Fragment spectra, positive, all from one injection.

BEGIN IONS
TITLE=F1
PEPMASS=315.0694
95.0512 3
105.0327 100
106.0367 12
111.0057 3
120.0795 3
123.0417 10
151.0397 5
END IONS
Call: Formula candidates: C12H10F3N4O3+ (score 0.40, explains 93%). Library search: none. Eluted at 0.8 min.

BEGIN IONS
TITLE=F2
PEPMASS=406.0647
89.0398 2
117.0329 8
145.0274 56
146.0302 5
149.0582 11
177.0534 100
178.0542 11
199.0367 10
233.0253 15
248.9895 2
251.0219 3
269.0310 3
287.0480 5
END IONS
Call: Formula candidates: C15H15F3N3O5S+ (score 0.08, explains 100%). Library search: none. Eluted at 1.4 min.

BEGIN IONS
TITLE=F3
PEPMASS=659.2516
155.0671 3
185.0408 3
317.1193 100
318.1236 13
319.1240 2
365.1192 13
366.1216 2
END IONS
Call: C28H44NaO16+; most likely C28H44O16 as [M+Na]+. No structure assigned. Eluted at 1.7 min.

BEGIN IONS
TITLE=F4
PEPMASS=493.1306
185.0184 3 C9H6NaO3+
331.0981 12
493.1306 100 C21H26NaO12+ (precursor)
END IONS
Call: C21H26NaO12+; most likely C21H26O12 as [M+Na]+. No structure assigned. Likely class: Coumarins and derivatives. Eluted at 2.4 min.
Chance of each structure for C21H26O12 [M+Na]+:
  CC1OC(OCC2OC(Oc3ccc4ccc(=O)oc4c3)C(O)C(O)C2O)C(O)C(O)C1O, p=10%
  CC1OC(OC2C(Oc3ccc4ccc(=O)oc4c3)OC(CO)C(O)C2O)C(O)C(O)C1O, p=7%
  O=c1ccc2ccc(OC3OC(COCC4OCC(O)(CO)C4O)C(O)C(O)C3O)cc2o1, p=3%
  other, p=80%

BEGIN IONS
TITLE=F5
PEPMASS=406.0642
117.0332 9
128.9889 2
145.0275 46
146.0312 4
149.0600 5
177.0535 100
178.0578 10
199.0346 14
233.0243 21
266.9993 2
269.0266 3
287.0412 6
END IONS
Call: Formula candidates: C13H17N3O10P+ (score 0.13, explains 100%). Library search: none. Eluted at 2.5 min.

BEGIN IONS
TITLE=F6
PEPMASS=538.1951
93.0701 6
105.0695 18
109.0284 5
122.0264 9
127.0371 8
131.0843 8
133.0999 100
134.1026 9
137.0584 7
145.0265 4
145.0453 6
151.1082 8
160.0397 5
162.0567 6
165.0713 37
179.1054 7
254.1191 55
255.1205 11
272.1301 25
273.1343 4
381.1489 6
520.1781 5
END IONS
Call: Low-mass fragments fit 105.0695 C8H9+, 93.0701 C7H9+. Formula: undetermined. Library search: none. Eluted at 3.0 min.

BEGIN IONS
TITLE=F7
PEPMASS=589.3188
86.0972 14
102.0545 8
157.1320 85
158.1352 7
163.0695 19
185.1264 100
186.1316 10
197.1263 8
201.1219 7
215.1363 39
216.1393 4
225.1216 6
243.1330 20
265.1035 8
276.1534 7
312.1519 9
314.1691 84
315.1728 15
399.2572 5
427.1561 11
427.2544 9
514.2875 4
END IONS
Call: Low-mass fragments fit 102.0545 C4H8NO2+, 86.0972 C5H12N+. Formula: undetermined. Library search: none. Eluted at 3.3 min.

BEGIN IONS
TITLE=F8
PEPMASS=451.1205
103.0534 8 C8H7+
131.0475 100 C9H7O+
132.0511 8
136.0739 3
163.0737 19 C10H11O2+
185.0558 20
186.0608 4
189.1258 2
203.0505 2
245.0593 7 C17H9O2+
261.0420 3
271.0391 3
279.0525 3
287.0372 9 C11H11O9+
289.0501 46
290.0551 9
365.1265 2
407.1318 3
451.1208 9 C21H23O11+ (precursor)
END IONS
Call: Tentative composition C21H23O11+. This scan alone may not settle the call. Eluted at 3.6 min.

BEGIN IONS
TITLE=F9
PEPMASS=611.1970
71.0503 2
85.0287 5 C4H5O2+
129.0534 5 C6H9O3+
153.0171 15 C7H5O4+
171.0265 3
177.0523 11 C10H9O3+
195.0280 6 C9H7O5+
219.0285 3
219.1008 2
263.0549 5 C13H11O6+
285.0731 2
303.0850 100 C16H15O6+
304.0881 22
305.0904 2
345.0968 3
413.1213 2
453.1704 3
END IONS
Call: [M+H]+ of C28H34O15; a weak lead is Hesperidin, COc1ccc(C2CC(=O)c3c(O)cc(OC4OC(COC5OC(C)C(O)C(O)C5O)C(O)C(O)C4O)cc3O2)cc1O or something close to it. Likely class: Flavonoids. Eluted at 3.7 min.
Chance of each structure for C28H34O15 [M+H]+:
  Hesperidin, COc1ccc(C2CC(=O)c3c(O)cc(OC4OC(COC5OC(C)C(O)C(O)C5O)C(O)C(O)C4O)cc3O2)cc1O, p=52%
  Neohesperidin, COc1ccc(C2CC(=O)c3c(O)cc(OC4OC(CO)C(O)C(O)C4OC4OC(C)C(O)C(O)C4O)cc3O2)cc1O, p=15%
  other, p=33%

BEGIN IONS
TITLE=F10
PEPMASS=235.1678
81.0692 16 C6H9+
105.0680 16 C8H9+
107.0485 68 C7H7O+
107.0852 9 C8H11+
111.0801 17 C7H11O+
119.0846 15 C9H11+
130.0641 17
131.0835 10 C10H11+
132.0800 24
137.0928 9
142.0655 10
143.0719 30
144.0773 18
146.0567 11
147.0781 9 C10H11O+ loss of C5H12O
159.0898 24
159.1161 10 C12H15+ loss of C3H8O2
161.0952 14 C11H13O+ loss of C4H10O
174.0941 8
177.1261 100 C12H17O+ loss of C3H6O
178.1298 16
189.1252 11 C13H17O+ loss of C2H6O
END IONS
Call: Tentative composition C15H23O2+. Eluted at 3.7 min.

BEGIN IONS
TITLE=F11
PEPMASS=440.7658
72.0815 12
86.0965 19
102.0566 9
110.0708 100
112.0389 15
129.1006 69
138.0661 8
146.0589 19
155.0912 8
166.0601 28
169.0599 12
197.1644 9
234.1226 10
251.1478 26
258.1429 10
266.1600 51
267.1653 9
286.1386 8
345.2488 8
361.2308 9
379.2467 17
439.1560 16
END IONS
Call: Low-mass fragments fit 112.0389 C5H6NO2+, 86.0965 C5H12N+, 72.0815 C4H10N+. Often a marker: 86.0965 (leucine or isoleucine immonium); isomers are possible. Formula: undetermined. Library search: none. Eluted at 3.9 min.

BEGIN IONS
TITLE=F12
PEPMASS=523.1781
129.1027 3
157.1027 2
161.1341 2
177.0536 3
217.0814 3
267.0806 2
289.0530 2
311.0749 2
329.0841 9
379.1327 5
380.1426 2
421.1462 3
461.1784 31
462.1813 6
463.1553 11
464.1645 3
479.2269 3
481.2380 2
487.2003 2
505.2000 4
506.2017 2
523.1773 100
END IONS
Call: Precursor loses C2H4O2 to 463.1553. Low-mass fragments fit 129.1027 C6H13N2O+. Formula: undetermined. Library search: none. Eluted at 3.9 min.

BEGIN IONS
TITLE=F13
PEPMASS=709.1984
103.0388 6 C4H7O3+
115.0380 11 C5H7O3+
127.0383 21 C6H7O3+
145.0482 9 C6H9O4+
175.0589 11 C7H11O5+
283.0579 44 C16H11O5+
284.0628 6
313.0694 100 C17H13O6+
314.0723 23
337.0701 52 C19H13O6+
338.0692 11
349.0706 7 C20H13O6+
367.0810 28 C20H15O7+
368.0833 7
379.0799 28 C21H15O7+
380.0854 7
397.0897 46 C21H17O8+
398.0956 13
415.0998 42 C21H19O9+
416.1031 12
433.1129 49
434.1135 10
END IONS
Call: Tentative composition C32H37O18+. Eluted at 3.9 min.

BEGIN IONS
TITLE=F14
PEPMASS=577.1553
145.0274 19 C9H5O2+
177.0535 100 C10H9O3+
178.0556 11
END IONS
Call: Tentative composition C27H29O14+. Eluted at 4.2 min.

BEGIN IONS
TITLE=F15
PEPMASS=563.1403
145.0264 25 C9H5O2+
177.0531 100 C10H9O3+
178.0570 11
END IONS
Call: Tentative composition C26H27O14+. Eluted at 4.2 min.
Chance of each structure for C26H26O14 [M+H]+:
  COc1cc(C=CC(=O)OC(C(=O)O)C(O)C(OC(=O)C=Cc2ccc(O)c(OC)c2)C(O)C(=O)O)ccc1O, p=26%
  COc1cc(C=CC(=O)OC(C(=O)O)C(O)C(O)C(OC(=O)C=Cc2ccc(O)c(OC)c2)C(=O)O)ccc1O (in silico), p=9%
  other, p=65%

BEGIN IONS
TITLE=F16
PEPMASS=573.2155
133.1015 3
177.0544 13 C10H9O3+
301.1013 3
359.0957 3
397.1834 5
487.2132 17
488.2159 4
529.2256 94 C23H38NaO12+ loss of CO2
530.2289 22
531.2280 7
573.2163 100 C24H38NaO14+ (precursor)
END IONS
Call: C24H38NaO14+; most likely C24H38O14 as [M+Na]+. No structure assigned. Eluted at 4.3 min.

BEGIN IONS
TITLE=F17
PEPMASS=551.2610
287.1240 100
288.1277 16
289.1312 3
359.0761 5 C18H15O8+
374.0992 2
389.1216 14 C20H21O8+
390.1257 4
END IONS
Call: Tentative composition C30H40NaO8+. Eluted at 4.4 min.

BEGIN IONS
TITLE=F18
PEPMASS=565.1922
85.0285 4 C4H5O2+
127.0371 3
129.0522 4
131.0495 2
145.0245 3
147.0665 2
153.0173 12 C7H5O4+
177.0536 11 C10H9O3+
195.0225 2
219.0246 2
235.1623 2
245.0447 2
257.0789 100 C15H13O4+
258.0813 16
299.0905 5 C17H15O5+
349.1058 2
367.1199 3
435.1610 3
END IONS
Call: [M+H]+ of C27H32O13; a weak lead is CC1OC(OCC2OC(Oc3cc(O)c4c(c3)OC(c3ccccc3)CC4=O)C(O)C(O)C2O)C(O)C(O)C1O or something close to it. Likely class: Flavonoids. Eluted at 4.5 min.
Chance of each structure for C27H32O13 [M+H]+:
  CC1OC(OCC2OC(Oc3cc(O)c4c(c3)OC(c3ccccc3)CC4=O)C(O)C(O)C2O)C(O)C(O)C1O, p=24%
  Pinocembrin 7-rhamnosylglucoside, CC1OC(OC2C(Oc3cc(O)c4c(c3)OC(c3ccccc3)CC4=O)OC(CO)C(O)C2O)C(O)C(O)C1O, p=17%
  CC1OC(OC2C(O)C(CO)OC(Oc3cc(O)c4c(c3)OC(c3ccccc3)CC4=O)C2O)C(O)C(O)C1O, p=4%
  other, p=55%

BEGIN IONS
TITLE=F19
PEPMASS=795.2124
111.0443 1 C6H7O2+
153.0152 1 C5H6NaO4+
163.0371 11 C9H7O3+
164.0395 2
177.0534 1 C10H9O3+
273.0738 1
303.0866 5 C16H15O6+
304.0866 3
309.0987 6
310.1016 1
325.0679 2
359.0443 1
377.0527 1
406.0937 4
415.0953 1
493.1305 17
494.1334 3
557.1284 1
557.6389 2
645.1485 1 C32H30NaO13+
792.2059 1
795.2114 100 C37H40NaO18+ (precursor)
END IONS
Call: C37H40NaO18+; most likely C37H40O18 as [M+Na]+. No structure assigned. Another ion of the same compound would help confirm this. Eluted at 4.6 min.

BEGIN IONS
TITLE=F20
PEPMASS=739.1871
145.0265 14 C9H5O2+
177.0532 100 C10H9O3+
178.0565 11
383.6761 2
END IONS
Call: Tentative composition C36H35O17+. Eluted at 4.8 min.

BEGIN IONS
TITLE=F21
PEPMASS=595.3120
86.0964 28 C5H12N+
118.0631 10 C8H8N+
119.0718 9
120.0793 11 C8H10N+
128.1062 55 C7H14NO+
146.0586 100 C9H8NO+
147.0628 15
156.1008 19 C8H14NO2+
177.0544 11 C10H9O3+
182.0787 9
231.1483 29 C14H19N2O+
236.1065 14 C16H14NO+
259.1428 53 C15H19N2O2+
270.1101 9 C16H16NO3+
275.1385 31 C15H19N2O3+
282.1114 34 C17H16NO3+
295.1653 14
299.1366 10 C17H19N2O3+
301.1513 24
321.1433 10 C16H21N2O5+
383.1958 16
440.2181 16
END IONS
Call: Tentative composition C32H43N4O7+. Eluted at 5.1 min.

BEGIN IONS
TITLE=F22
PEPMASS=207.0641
91.0540 17 C7H7+
121.0269 7 C7H5O2+ loss of C4H6O2
121.0654 29 C8H9O+ loss of C3H2O3
133.0307 5
134.0352 6
135.0437 9 C8H7O2+ loss of C3H4O2
136.0503 4
138.0283 5
146.0307 7
148.0510 16
149.0207 50
149.0667 6
151.0732 29 C9H11O2+ loss of C2O2
162.0313 4
163.0378 38 C9H7O3+ loss of C2H4O
163.0715 20
164.0454 60
165.0451 5
191.0336 8 C10H7O4+ loss of CH4
192.0407 100
193.0456 6
207.0636 83 C11H11O4+ (precursor)
END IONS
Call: [M+H]+ of C11H10O4, probably Citropten, COc1cc(OC)c2ccc(=O)oc2c1. Likely class: Coumarins and derivatives. Eluted at 5.1 min.
Chance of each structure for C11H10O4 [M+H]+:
  Citropten, COc1cc(OC)c2ccc(=O)oc2c1, p=82%
  other, p=18%

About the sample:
Source given for the study: food metagenome
Mass spectrometer: maXis
Method: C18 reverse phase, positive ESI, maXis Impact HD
Extract: ethanol-water
Material: food
Title: GFOP - Food - Plate1-26;28
MassIVE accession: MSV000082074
